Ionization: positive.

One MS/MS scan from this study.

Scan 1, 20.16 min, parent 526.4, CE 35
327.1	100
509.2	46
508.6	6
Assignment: Best ion formula, uncertain: C27H60NO8+. This spectrum alone may not be enough to confirm it.
